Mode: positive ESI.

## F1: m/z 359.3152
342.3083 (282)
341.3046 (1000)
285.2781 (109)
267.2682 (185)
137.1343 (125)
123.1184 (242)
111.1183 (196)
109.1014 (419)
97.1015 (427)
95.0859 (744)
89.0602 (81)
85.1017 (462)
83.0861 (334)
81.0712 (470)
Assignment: Tentative composition C21H43O4+. Another ion of the same compound would help confirm this. (p = 0.80). It comes off at 8.5 min.
Peaks:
- 81.0712 C6H9+
- 83.0861 C6H11+
- 85.1017 C6H13+
- 95.0859 C7H11+
- 97.1015 C7H13+
- 109.1014 C8H13+
- 111.1183 C8H15+

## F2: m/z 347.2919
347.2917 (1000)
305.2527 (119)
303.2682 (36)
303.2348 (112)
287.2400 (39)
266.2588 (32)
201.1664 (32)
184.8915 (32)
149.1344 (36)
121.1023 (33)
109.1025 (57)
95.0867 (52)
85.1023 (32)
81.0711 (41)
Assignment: Composition C21H40NaO2+; not identified further. Another ion of the same compound would help confirm this. It comes off at 8.5 min.

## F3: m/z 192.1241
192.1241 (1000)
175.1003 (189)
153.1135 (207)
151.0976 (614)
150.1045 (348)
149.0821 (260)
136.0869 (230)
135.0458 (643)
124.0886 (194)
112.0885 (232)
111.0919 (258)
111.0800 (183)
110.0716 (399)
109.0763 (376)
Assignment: Composition C9H14N5+; not identified further. A better scan would help confirm this. (p = 0.98). It comes off at 8.5 min.
Peaks:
- 109.0763 C6H9N2+ (loss of C3H5N3)
- 110.0716 C5H8N3+ (loss of C4H6N2)
- 111.0919 C6H11N2+ (loss of C3H3N3)
- 136.0869 C7H10N3+ (loss of C2H4N2)
- 149.0821 C7H9N4+ (loss of C2H5N)
- 151.0976 C7H11N4+ (loss of C2H3N)
- 153.1135 C7H13N4+ (loss of C2HN)
- 192.1241 precursor

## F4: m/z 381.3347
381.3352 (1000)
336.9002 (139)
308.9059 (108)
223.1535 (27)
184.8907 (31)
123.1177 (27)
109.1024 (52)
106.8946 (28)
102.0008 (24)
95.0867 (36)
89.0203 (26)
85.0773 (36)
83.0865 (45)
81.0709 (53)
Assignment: Small ions: 123.1177 C9H15+, 83.0865 C6H11+, 81.0709 C6H9+. No confident formula. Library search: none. It comes off at 8.5 min.

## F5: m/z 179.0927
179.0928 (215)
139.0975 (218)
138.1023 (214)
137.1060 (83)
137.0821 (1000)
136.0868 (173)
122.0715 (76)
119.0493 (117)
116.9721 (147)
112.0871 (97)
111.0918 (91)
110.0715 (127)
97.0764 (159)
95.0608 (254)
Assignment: Ion C8H11N4O+, likely [M+H]+ of C8H10N4O; structure open. (p = 0.82). It comes off at 8.7 min.
Peaks:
- 95.0608 C5H7N2+ (loss of C3H4N2O)
- 97.0764 C5H9N2+ (loss of C3H2N2O)
- 110.0715 C5H8N3+ (loss of C3H3NO)
- 111.0918 C6H11N2+ (loss of C2N2O)
- 112.0871 C5H10N3+ (loss of C3HNO)
- 122.0715 C6H8N3+ (loss of C2H3NO)
- 136.0868 C7H10N3+ (loss of HNCO)
- 137.0821 C6H9N4+ (loss of C2H2O)
- 179.0928 precursor

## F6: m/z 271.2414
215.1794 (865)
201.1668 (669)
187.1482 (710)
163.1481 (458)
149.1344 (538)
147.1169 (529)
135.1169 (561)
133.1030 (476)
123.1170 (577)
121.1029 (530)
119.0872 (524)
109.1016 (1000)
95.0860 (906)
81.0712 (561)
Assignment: Neutral losses: C4H8 to 215.1794. Small ions: 135.1169 C10H15+, 123.1170 C9H15+, 109.1016 C8H13+, 95.0860 C7H11+. No confident formula. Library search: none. It comes off at 8.8 min.

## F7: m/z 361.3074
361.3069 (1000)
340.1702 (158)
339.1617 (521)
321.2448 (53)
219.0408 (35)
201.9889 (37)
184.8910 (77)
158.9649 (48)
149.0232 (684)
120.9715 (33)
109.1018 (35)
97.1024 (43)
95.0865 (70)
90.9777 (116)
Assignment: Small ions: 109.1018 C8H13+, 95.0865 C7H11+. No confident formula. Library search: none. It comes off at 8.8 min.

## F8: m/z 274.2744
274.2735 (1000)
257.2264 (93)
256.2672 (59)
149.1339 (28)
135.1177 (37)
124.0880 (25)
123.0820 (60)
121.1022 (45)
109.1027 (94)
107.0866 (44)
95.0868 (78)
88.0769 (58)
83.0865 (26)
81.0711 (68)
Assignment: No confident formula. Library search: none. It comes off at 8.8 min.

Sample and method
Source given for the study: Homo sapiens
Acquired on: Q Exactive
Study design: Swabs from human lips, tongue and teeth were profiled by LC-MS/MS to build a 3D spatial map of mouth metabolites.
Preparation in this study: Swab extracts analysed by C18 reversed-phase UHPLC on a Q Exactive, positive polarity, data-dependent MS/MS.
Method: C18 RP-UHPLC, Q Exactive, positive mode
Study: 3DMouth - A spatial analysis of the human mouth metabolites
